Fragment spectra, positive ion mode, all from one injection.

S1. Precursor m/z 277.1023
79.056:29[C6H7+] 93.072:26[C7H9+] 105.035:21[C7H5O+] 105.068:33 107.048:106 120.084:30 133.065:107[C9H9O+] 137.093:19[C7H14NaO+] 147.114:20 148.075:20 162.092:34 215.020:39 219.059:19 232.166:33 277.103:999[C13H18NaO5+ (precursor)]
Which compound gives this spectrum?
Ion formula probably C13H18NaO5+. This scan alone may not settle the call. Retention 235 s.

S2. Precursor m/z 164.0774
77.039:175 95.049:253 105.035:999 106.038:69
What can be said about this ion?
The ion is C10H11O2+. What was isolated is the M+1 isotope of that ion. Retention 271 s.

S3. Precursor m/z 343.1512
105.034:999[C7H5O+] 106.037:42 123.080:77[C8H11O+] 127.110:59[C8H15O+] 151.111:52[C10H15O+] 163.075:881[C10H11O2+] 164.078:137 275.199:52
Which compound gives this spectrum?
Likely formula C20H22O5 ([M+H]+, ion C20H23O5+). Retention 257 s.
Chance of each structure for C20H22O5 [M+H]+: 0.30 Di(propylene glycol) dibenzoate, CC(COCC(C)OC(=O)c1ccccc1)OC(=O)c1ccccc1 | 0.16 2-(2-benzoyloxypropoxy)propyl benzoate, CC(COC(=O)c1ccccc1)OCC(C)OC(=O)c1ccccc1 | 0.12 3-(3-benzoyloxypropoxy)propyl benzoate, O=C(OCCCOCCCOC(=O)c1ccccc1)c1ccccc1 | 0.08 2-(1-benzoyloxypropan-2-yloxy)propyl benzoate, CC(COC(=O)c1ccccc1)OC(C)COC(=O)c1ccccc1 | 0.34 other

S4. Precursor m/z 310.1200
71.014:133 100.022:102[C4H6NS+] 116.015:360[C4H6NOS+] 118.031:231[C4H8NOS+] 166.955:999 167.956:44 184.965:86
Identity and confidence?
Ion formula probably C12H25NO4PS+. Retention 302 s.
Chance of each structure for C12H24NO4PS [M+H]+: 0.13 CCCCOP(=O)(OCCCC)SC=CC(=O)NC (in silico) | 0.87 other

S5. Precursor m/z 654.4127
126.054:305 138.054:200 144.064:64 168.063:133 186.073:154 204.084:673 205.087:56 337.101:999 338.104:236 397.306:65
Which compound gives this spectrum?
Likely formula C35H59NO10 ([M+H]+, ion C35H60NO10+). Retention 305 s.

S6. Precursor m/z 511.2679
107.085:223[C8H11+] 109.101:196[C8H13+] 121.099:196[C9H13+] 131.085:271[C10H11+] 133.100:622[C10H13+] 145.100:466[C11H13+] 147.115:301[C11H15+] 157.100:688[C12H13+] 159.115:451[C12H15+] 183.116:169[C14H15+] 185.129:208 197.130:165 199.148:222[C15H19+] 211.147:323[C16H19+] 239.177:207[C18H23+] 253.192:965 254.198:197 255.207:474 351.160:494[C19H27O4S+] 395.290:999 396.294:311 413.302:191[C27H41O3+ (loss of H2O4S)]
Annotation?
Likely formula C27H42O7S ([M+H]+, ion C27H43O7S+). Class: Steroids and steroid derivatives. Retention 270 s.

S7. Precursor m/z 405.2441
83.086:103[C6H11+] 93.069:78[C7H9+] 97.101:346[C7H13+] 105.035:76[C7H5O+] 107.086:179[C8H11+] 125.095:999[C8H13O+] 135.079:144[C9H11O+] 143.107:125[C8H15O2+] 149.058:109[C9H9O2+] 153.090:152[C9H13O2+] 171.099:458 189.110:736[C9H17O4+] 199.132:84[C11H19O3+] 217.140:572 227.124:455 245.135:708 246.138:132 277.171:80 295.185:80 369.224:211[C20H33O6+ (loss of 2 H2O)] 387.234:439[C20H35O7+ (loss of H2O)] 388.232:116
Annotation?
Ion formula probably C20H37O8+. Retention 280 s.

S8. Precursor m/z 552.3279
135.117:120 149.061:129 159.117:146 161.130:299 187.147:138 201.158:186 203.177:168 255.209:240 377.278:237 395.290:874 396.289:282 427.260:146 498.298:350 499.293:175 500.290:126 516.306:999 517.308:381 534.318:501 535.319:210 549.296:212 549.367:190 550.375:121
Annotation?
Ion formula probably C30H50NO6S+. This scan alone may not settle the call. Retention 313 s.

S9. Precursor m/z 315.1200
105.034:390[C7H5O+ benzoyl] 149.059:999[C9H9O2+ from *CCOC(=O)c1ccccc1] 150.062:105
Identity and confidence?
[M+H]+ of C18H18O5, probably Diethylene glycol dibenzoate, O=C(OCCOCCOC(=O)c1ccccc1)c1ccccc1. This scan alone may not settle the call. Retention 227 s.
Chance of each structure for C18H18O5 [M+H]+: 0.71 Diethylene glycol dibenzoate, O=C(OCCOCCOC(=O)c1ccccc1)c1ccccc1 | 0.29 other

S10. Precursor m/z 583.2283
95.048:53 117.068:41 131.083:44 143.084:221 144.086:35 159.114:62 183.114:38 201.124:253[C12H18NaO+] 202.125:39 267.154:39[C13H24NaO4+] 283.128:102[C16H20NaO3+] 343.147:104 403.168:220 404.170:60 463.189:424[C22H32NaO9+] 464.188:93 523.209:632[C24H36NaO11+ (loss of C2H4O2)] 524.214:155 525.211:50 558.009:41 581.359:54 583.230:999[C26H40NaO13+ (precursor)]
Best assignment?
Likely formula C26H40O13 ([M+Na]+, ion C26H40NaO13+). Retention 303 s.

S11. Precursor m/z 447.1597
105.033:153[C7H5O+] 149.022:323[C8H5O3+] 149.058:999[C9H9O2+] 150.062:106 193.084:50[C11H13O3+]
Which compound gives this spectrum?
Ion formula probably C23H27O9+. Retention 307 s.
Chance of each structure for C23H26O9 [M+H]+: 0.13 O=C(OCCOCCOCCOCCOC(=O)c1ccccc1C(=O)O)c1ccccc1 (in silico) | 0.06 O=C(OCCOCCOC(=O)c1ccccc1C(=O)OCCOCCO)c1ccccc1 (in silico) | 0.81 other

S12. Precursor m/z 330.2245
105.033:244[C7H5O+] 125.059:81[C7H9O2+] 149.059:999[C9H9O2+] 150.062:55 209.116:115
Identity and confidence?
Likely formula C17H28O5 ([M+NH4]+, ion C17H32NO5+). This scan alone may not settle the call. Retention 262 s.

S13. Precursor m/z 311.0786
92.050:224[C6H6N+ from *c1ccc(N)cc1] 108.044:392[C6H6NO+] 127.050:41[C5H7N2O2+] 141.053:42 154.061:113[C6H8N3O2+ from *Nc1cc(OC)nc(OC)n1] 155.068:80 156.011:402[C6H6NO2S+ from *S(=O)(=O)c1ccc(N)cc1] 156.076:999[C6H10N3O2+ from *Nc1cc(OC)nc(OC)n1] 157.079:66 173.058:79[C6H9N2O4+] 218.022:82 230.078:42 245.102:110[C12H13N4O2+ (loss of H2O2S)] 311.079:173[C12H15N4O4S+ (precursor)]
Best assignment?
[M+H]+ of C12H14N4O4S, probably Sulfadimethoxine, COc1cc(NS(=O)(=O)c2ccc(N)cc2)nc(OC)n1. Retention 232 s.
Chance of each structure for C12H14N4O4S [M+H]+: 0.79 Sulfadimethoxine, COc1cc(NS(=O)(=O)c2ccc(N)cc2)nc(OC)n1 | 0.09 sulphamoprine, COc1cc(OC)nc(NS(=O)(=O)c2ccc(N)cc2)n1 | 0.05 Sulfadoxine, COc1ncnc(NS(=O)(=O)c2ccc(N)cc2)c1OC | 0.07 other

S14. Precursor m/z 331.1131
105.033:270[C7H5O+] 113.059:216[C6H9O2+] 121.028:889[C7H5O2+] 122.030:69 149.058:999[C9H9O2+] 150.062:81 165.053:778[C9H9O3+] 166.057:73
What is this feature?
Likely formula C18H18O6 ([M+H]+, ion C18H19O6+). Retention 309 s.
Chance of each structure for C18H18O6 [M+H]+: 0.16 O=C(OCCOCCOC(=O)c1ccc(O)cc1)c1ccccc1 (in silico) | 0.03 O=C(OCCOCCOC(=O)c1ccccc1O)c1ccccc1 (in silico) | 0.81 other

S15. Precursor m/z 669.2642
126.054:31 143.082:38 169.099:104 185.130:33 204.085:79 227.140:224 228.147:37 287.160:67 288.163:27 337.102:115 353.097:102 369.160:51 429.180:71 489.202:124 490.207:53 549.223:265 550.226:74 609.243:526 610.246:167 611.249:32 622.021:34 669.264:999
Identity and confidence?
Losses from the precursor: C2H4O2 to 609.243, C6H12O6 to 489.202. Retention 317 s.

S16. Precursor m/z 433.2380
83.087:56[C6H11+] 97.101:168[C7H13+] 107.085:71[C8H11+] 125.095:539[C8H13O+] 126.098:54 135.080:59[C9H11O+] 143.106:47[C8H15O2+] 153.089:79[C9H13O2+] 171.100:304[C9H15O3+] 189.111:405[C9H17O4+] 227.125:999[C12H19O4+] 228.130:143 245.136:497[C12H21O5+] 246.139:72 397.217:126 415.228:186 416.233:51
What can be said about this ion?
Ion formula probably C21H37O9+. Retention 293 s.

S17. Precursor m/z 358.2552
79.057:52 93.068:57[C7H9+] 105.034:830[C7H5O+] 106.039:52 107.085:102[C8H11+] 109.065:72[C7H9O+] 123.078:68 125.099:55 127.111:68[C8H15O+] 133.100:80[C10H13+] 135.115:49[C10H15+] 149.057:114 153.089:59[C9H13O2+] 163.074:999[C10H11O2+] 164.080:50 171.034:59 189.091:64[C12H13O2+] 209.116:84 255.087:61
Identity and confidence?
Ion formula probably C19H36NO5+. This scan alone may not settle the call. Retention 262 s.

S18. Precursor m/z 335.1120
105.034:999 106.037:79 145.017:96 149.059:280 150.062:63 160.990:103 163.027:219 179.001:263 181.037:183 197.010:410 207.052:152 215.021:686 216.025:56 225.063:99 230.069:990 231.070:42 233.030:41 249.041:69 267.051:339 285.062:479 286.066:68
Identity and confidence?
Likely metal adduct ion. Retention 225 s.

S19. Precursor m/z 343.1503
95.049:55[C6H7O+] 105.033:999[C7H5O+] 106.036:41 123.081:43[C8H11O+] 145.065:90[C10H9O+] 149.059:70[C9H9O2+] 163.074:951[C10H11O2+] 164.077:150 181.046:79
What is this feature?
[M+H]+ of C20H22O5; best candidate, uncertain: Di(propylene glycol) dibenzoate, CC(COCC(C)OC(=O)c1ccccc1)OC(=O)c1ccccc1. Retention 252 s.
Chance of each structure for C20H22O5 [M+H]+: 0.59 Di(propylene glycol) dibenzoate, CC(COCC(C)OC(=O)c1ccccc1)OC(=O)c1ccccc1 | 0.11 2-(2-benzoyloxypropoxy)propyl benzoate, CC(COC(=O)c1ccccc1)OCC(C)OC(=O)c1ccccc1 | 0.10 3-(3-benzoyloxypropoxy)propyl benzoate, O=C(OCCCOCCCOC(=O)c1ccccc1)c1ccccc1 | 0.09 2-(1-benzoyloxypropan-2-yloxy)propyl benzoate, CC(COC(=O)c1ccccc1)OC(C)COC(=O)c1ccccc1 | 0.11 other

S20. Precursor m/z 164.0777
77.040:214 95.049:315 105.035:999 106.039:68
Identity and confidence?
The ion is C10H11O2+. What was isolated is the M+1 isotope of that ion. Retention 266 s.

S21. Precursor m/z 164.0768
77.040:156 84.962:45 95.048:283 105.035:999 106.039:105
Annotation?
The ion is C10H11O2+. What was isolated is the M+1 isotope of that ion. Retention 306 s.

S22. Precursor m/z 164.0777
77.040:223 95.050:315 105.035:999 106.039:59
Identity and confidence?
The ion is C10H11O2+. What was isolated is the M+1 isotope of that ion. Retention 268 s.

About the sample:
Sample origin: Homo sapiens
MS platform: maXis
Preparation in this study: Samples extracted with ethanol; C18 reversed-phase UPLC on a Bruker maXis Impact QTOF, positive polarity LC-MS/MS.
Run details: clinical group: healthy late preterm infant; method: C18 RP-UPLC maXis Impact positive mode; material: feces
